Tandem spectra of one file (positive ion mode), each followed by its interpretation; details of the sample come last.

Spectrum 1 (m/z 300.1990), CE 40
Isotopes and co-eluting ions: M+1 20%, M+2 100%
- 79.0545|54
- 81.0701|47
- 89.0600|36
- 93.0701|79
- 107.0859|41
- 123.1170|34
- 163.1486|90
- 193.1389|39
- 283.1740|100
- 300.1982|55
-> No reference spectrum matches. No formula scored well. By mass alone: 163.1486 C12H19+, 123.1170 C9H15+, 107.0859 C8H11+, 93.0701 C7H9+, 89.0600 C4H9O2+, 81.0701 C6H9+, 79.0545 C6H7+. Eluted at 2.8 min.

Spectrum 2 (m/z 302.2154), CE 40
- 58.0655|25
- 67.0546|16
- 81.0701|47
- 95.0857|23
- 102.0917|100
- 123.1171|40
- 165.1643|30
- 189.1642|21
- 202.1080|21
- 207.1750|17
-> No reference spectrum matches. Formula candidates: C16H32NO2S+ 0.97. Top candidate: [M+H]+ of C16H31NO2S. Under C16H32NO2S+: fragment formulas: 102.0917 C5H12NO+, 81.0701 C6H9+. The spectrum may be mixed. Eluted at 2.8 min.

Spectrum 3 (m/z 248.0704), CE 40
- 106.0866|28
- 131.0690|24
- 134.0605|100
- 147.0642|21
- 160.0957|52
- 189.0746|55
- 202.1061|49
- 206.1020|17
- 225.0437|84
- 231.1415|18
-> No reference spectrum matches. No formula scored well. By mass alone: 106.0866 C4H12NO2+. The spectrum may be mixed. Eluted at 2.8 min.

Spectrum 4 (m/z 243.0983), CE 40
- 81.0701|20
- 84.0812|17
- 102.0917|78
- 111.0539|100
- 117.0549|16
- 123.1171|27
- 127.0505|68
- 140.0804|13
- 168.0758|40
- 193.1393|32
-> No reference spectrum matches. No formula scored well. By mass alone: 127.0505 C5H7N2O2+, 123.1171 C9H15+, 117.0549 C5H9O3+, 102.0917 C5H12NO+, 84.0812 C5H10N+, 81.0701 C6H9+. The spectrum may be mixed. Eluted at 2.8 min.

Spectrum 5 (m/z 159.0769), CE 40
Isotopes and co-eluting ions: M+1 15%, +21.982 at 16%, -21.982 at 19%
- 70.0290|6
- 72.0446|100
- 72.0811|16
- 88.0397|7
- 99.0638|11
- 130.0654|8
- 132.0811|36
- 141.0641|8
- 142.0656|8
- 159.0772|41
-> Tentative composition C6H11N2O3+. The call may need more than this one scan. Estimated probability 0.83. Eluted at 2.9 min.

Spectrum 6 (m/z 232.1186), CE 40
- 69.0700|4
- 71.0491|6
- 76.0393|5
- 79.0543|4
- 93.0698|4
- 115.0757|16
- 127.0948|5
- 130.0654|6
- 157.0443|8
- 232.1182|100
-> Main product ions: 130.0654 C9H8N+, 115.0757 C6H11O2+. Tentative composition C10H18NO5+. Estimated probability 0.83. Eluted at 2.9 min.

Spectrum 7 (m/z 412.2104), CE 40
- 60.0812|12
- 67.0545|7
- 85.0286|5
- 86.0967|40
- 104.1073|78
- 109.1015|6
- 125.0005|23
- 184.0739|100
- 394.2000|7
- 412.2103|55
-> Assigned ions: 184.0739 C5H15NO4P+, 104.1073 C5H14NO+, 86.0967 C5H12N+. A weak lead: LPC 9:1;O, C17H34NO8P, [M+H]+. Estimated probability 0.76. Eluted at 3.0 min.

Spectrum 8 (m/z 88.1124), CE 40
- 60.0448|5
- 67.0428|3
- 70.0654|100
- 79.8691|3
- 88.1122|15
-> Tentative composition C5H14N+. The spectrum may be mixed. Eluted at 3.0 min.

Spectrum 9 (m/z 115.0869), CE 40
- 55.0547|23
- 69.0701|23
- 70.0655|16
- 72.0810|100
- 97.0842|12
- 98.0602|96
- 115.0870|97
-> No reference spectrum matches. Formula candidates: C5H11N2O+ 0.97. Top candidate: [M+H]+ of C5H10N2O. Under C5H11N2O+: peaks explained: 98.0602 C5H8NO+, 72.0810 C4H10N+. Mass differences fit NH3 to 98.0602, HNCO to 72.0810. The spectrum may be mixed. Eluted at 3.1 min.

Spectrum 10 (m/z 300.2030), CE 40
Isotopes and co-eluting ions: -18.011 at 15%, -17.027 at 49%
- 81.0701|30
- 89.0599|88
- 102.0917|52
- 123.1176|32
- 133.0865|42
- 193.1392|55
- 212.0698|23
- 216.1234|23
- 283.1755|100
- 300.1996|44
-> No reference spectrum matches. No formula scored well. Mass differences fit NH3 to 283.1755. By mass alone: 102.0917 C5H12NO+, 89.0599 C4H9O2+, 81.0701 C6H9+. Eluted at 3.1 min.

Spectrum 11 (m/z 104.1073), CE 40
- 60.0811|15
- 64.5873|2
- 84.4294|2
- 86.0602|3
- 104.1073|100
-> Tentative composition C5H14NO+. Likely class: Organonitrogen compounds. May be an in-source fragment. Estimated probability 0.89. The spectrum may be mixed. Eluted at 3.1 min.

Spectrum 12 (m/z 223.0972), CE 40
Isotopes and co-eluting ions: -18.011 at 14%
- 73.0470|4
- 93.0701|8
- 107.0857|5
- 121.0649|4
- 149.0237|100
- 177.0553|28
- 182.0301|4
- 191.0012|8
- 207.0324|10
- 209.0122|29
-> Fragment formulas: 177.0553 C10H9O3+, 149.0237 C8H5O3+. [M+H]+ of C12H14O4, probably Diethyl phthalate, CCOC(=O)c1ccccc1C(=O)OCC. Likely class: Benzene and substituted derivatives. Estimated probability 0.79. Eluted at 3.1 min.
Ranked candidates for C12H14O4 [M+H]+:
Diethyl phthalate, CCOC(=O)c1ccccc1C(=O)OCC: 79%
2,2-diethoxy-1-benzofuran-3-one, CCOC1(OCC)Oc2ccccc2C1=O: 3%
something else: 18%

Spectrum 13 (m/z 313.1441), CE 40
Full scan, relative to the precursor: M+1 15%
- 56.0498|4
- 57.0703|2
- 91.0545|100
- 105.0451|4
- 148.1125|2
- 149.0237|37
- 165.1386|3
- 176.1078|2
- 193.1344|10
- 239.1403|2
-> Assigned ions: 149.0237 C8H5O3+, 91.0545 C7H7+. Likely Benzyl butyl phthalate, CCCCOC(=O)c1ccccc1C(=O)OCc1ccccc1 or a close isomer (C19H20O4, [M+H]+). Likely class: Benzene and substituted derivatives. Estimated probability 0.85. Eluted at 3.1 min.
Ranked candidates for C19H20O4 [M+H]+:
Benzyl butyl phthalate, CCCCOC(=O)c1ccccc1C(=O)OCc1ccccc1: 85%
something else: 15%

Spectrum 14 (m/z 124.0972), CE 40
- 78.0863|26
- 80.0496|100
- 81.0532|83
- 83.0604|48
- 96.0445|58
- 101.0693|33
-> Tentative composition C4H14NO3+. Another ion of the same compound would help confirm this. The spectrum may be mixed. Eluted at 3.2 min.

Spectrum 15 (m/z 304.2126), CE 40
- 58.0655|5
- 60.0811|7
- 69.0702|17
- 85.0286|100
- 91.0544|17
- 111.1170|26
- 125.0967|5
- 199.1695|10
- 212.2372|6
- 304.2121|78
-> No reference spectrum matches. Formula candidates: C15H30NO5+ 0.92. Under C15H30NO5+: assigned ions: 111.1170 C8H15+, 91.0544 C7H7+, 85.0286 C4H5O2+, 69.0702 C5H9+. The spectrum may be mixed. Eluted at 3.2 min.

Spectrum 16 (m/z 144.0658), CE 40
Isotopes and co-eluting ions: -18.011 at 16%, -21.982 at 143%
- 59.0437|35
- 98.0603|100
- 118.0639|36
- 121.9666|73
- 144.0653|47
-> Ion C6H10NO3+, likely [M+H]+ of C6H9NO3; structure open. Eluted at 3.3 min.

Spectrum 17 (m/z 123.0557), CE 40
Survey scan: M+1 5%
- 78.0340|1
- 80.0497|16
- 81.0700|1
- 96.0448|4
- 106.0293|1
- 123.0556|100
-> Assigned ions: 96.0448 C5H6NO+, 80.0497 C5H6N+, 78.0340 C5H4N+. [M+H]+ of C6H6N2O, probably Nicotinamide, NC(=O)c1cccnc1. Likely class: Pyridines and derivatives. Estimated probability 0.89. Eluted at 3.3 min.
Ranked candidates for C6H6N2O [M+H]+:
Nicotinamide, NC(=O)c1cccnc1: 89%
something else: 11%

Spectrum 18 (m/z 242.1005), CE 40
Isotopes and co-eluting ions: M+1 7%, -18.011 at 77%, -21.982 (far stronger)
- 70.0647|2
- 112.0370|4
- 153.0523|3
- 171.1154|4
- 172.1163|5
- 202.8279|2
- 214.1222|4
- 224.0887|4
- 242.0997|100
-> Ion formula C9H17NNaO5+; adduct and structure open. This scan alone may not settle the call. Eluted at 3.4 min.

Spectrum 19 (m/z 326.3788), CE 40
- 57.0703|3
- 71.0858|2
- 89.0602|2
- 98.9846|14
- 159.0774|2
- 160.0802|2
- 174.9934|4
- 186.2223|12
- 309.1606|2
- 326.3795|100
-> Fragment formulas: 186.2223 C12H28N+, 71.0858 C5H11+, 57.0703 C4H9+. Ion formula C22H48N+; adduct and structure open. Eluted at 3.4 min.

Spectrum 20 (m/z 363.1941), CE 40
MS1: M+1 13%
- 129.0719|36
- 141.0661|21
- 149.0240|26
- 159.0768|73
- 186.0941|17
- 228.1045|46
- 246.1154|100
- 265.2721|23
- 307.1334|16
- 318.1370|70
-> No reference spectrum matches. No formula scored well. Mass differences fit C2H7N to 318.1370. By mass alone: 159.0768 C6H11N2O3+, 141.0661 C6H9N2O2+. Eluted at 3.4 min.

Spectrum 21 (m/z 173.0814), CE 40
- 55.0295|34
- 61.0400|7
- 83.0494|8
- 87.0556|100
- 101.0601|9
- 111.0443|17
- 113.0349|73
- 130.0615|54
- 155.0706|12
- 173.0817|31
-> Main product ions: 155.0706 C8H11O3+, 111.0443 C6H7O2+, 101.0601 C5H9O2+, 83.0494 C5H7O+. Ion formula C8H13O4+; adduct and structure open. May be an in-source fragment. Much of the strong signal is not assigned to this ion. The spectrum may be mixed. Eluted at 3.4 min.

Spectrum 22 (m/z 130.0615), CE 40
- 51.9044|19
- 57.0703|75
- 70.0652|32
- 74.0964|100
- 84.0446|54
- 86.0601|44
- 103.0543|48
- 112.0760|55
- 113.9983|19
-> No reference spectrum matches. No formula scored well. By mass alone: 86.0601 C4H8NO+, 84.0446 C4H6NO+, 57.0703 C4H9+. The spectrum may be mixed. Eluted at 3.5 min.

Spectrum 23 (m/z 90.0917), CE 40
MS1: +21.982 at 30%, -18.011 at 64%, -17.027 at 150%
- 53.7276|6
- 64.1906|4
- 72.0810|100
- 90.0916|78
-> Ion C4H12NO+, likely [M+H]+ of C4H11NO; structure open. Likely class: Organonitrogen compounds. This scan alone may not settle the call. Estimated probability 0.73. Eluted at 3.5 min.
Ranked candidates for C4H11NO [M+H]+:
Dimethylethanolamine, CN(C)CCO: 37%
2-(ethylamino)ethanol, CCNCCO: 8%
propan-2-yloxymethanamine, CC(C)OCN: 3%
something else: 52%

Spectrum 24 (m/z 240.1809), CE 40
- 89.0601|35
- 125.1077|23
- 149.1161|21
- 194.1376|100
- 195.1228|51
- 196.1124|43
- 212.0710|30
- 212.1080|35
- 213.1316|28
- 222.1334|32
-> Tentative composition C10H26NO5+. The call may need more than this one scan. The spectrum may be mixed. Eluted at 3.6 min.

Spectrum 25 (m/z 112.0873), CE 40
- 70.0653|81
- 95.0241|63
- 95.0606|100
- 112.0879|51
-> Assigned ions: 95.0606 C5H7N2+, 70.0653 C4H8N+. Ion C5H10N3+, likely [M+H]+ of C5H9N3; structure open. Estimated probability 0.78. The spectrum may be mixed. Eluted at 3.6 min.
Ranked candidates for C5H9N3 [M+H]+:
Betazole, NCCc1ccn[nH]1: 30%
something else: 70%

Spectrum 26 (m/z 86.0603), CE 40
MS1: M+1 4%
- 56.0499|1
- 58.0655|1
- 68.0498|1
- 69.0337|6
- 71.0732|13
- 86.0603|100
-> Fragment formulas: 69.0337 C4H5O+, 68.0498 C4H6N+, 58.0655 C3H8N+, 56.0499 C3H6N+. Tentative composition C4H8NO+. Eluted at 3.6 min.

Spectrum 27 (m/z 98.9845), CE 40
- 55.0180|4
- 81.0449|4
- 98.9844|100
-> Ion formula H4O4P+; adduct and structure open. May be an in-source fragment. The spectrum may be mixed. Eluted at 3.7 min.

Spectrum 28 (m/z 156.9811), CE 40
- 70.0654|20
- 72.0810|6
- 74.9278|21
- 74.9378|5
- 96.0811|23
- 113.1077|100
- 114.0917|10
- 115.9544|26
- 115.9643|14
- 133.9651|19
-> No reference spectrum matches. No formula scored well. The spectrum may be mixed. Eluted at 3.7 min.

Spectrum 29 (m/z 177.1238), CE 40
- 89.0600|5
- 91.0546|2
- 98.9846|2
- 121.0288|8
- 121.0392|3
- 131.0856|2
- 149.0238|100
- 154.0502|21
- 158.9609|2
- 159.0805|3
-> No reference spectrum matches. No formula scored well. By mass alone: 89.0600 C4H9O2+. The spectrum may be mixed. Eluted at 3.7 min.

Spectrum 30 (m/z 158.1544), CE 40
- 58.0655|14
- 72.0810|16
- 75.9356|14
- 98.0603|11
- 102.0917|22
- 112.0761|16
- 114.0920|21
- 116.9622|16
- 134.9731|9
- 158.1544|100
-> Fragments: 114.0920 C6H12NO+, 102.0917 C5H12NO+. Ion C9H20NO+, likely [M+H]+ of C9H19NO; structure open. Estimated probability 0.87. The spectrum may be mixed. Eluted at 3.7 min.

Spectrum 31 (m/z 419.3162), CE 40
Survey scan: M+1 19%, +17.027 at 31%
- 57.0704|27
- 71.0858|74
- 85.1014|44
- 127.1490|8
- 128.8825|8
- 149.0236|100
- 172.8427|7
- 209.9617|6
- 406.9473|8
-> Main product ions: 149.0236 C8H5O3+, 85.1014 C6H13+, 71.0858 C5H11+, 57.0704 C4H9+. Ion C26H43O4+, likely [M+H]+ of C26H42O4; structure open. Likely class: Benzene and substituted derivatives. Estimated probability 0.97. Eluted at 3.7 min.
Ranked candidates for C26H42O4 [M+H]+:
Diisononyl phthalate, CC(C)CCCCCCOC(=O)c1ccccc1C(=O)OCCCCCCC(C)C: 30%
Bis(3,5,5-trimethylhexyl) phthalate, CC(CCOC(=O)c1ccccc1C(=O)OCCC(C)CC(C)(C)C)CC(C)(C)C: 5%
bis(2,4-dimethylheptyl) benzene-1,2-dicarboxylate, CCCC(C)CC(C)COC(=O)c1ccccc1C(=O)OCC(C)CC(C)CCC: 3%
something else: 62%

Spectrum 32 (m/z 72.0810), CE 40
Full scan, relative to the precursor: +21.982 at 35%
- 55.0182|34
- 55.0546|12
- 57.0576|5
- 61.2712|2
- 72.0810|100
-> Ion C4H10N+, likely [M+H]+ of C4H9N; structure open. Eluted at 3.8 min.

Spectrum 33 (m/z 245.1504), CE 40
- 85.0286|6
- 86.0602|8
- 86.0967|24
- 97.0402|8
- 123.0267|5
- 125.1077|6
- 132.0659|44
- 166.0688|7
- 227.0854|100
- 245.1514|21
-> Main product ions: 132.0659 C5H10NO3+, 97.0402 C4H5N2O+, 86.0967 C5H12N+, 86.0602 C4H8NO+. Ion C11H21N2O4+, likely [M+H]+ of C11H20N2O4; structure open. The spectrum may be mixed. Eluted at 3.8 min.

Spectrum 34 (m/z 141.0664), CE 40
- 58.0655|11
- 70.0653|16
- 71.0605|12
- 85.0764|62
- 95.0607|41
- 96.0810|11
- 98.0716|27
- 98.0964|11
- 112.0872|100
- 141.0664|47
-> Assigned ions: 95.0607 C5H7N2+, 85.0764 C4H9N2+, 71.0605 C3H7N2+, 70.0653 C4H8N+. Ion C6H9N2O2+, likely [M+H]+ of C6H8N2O2; structure open. The spectrum may be mixed. Eluted at 3.8 min.

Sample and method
Acquired on: Thermo Q Exactive HF-X Orbitrap
Method: positive ion data-dependent MS/MS
Run type: pooled QC
Sample: chromatography: HILIC; SeQuant ZIC- pHILIC (150 x 2.1mm,5um); material: Blood (serum)
Title: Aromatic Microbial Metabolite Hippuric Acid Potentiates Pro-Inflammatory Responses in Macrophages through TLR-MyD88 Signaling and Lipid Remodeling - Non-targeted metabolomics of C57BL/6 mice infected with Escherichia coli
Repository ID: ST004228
